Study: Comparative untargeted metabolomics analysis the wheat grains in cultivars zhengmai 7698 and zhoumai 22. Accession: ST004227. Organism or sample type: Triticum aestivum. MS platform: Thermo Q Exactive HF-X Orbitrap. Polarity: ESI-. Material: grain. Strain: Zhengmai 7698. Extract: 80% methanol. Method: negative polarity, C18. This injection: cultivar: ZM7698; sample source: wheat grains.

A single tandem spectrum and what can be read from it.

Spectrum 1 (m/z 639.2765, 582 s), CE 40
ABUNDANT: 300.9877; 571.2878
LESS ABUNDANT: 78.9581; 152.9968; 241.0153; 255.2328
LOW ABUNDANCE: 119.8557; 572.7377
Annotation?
Composition C26H49NaO14P-; not identified further. Another ion of the same compound would help confirm this.
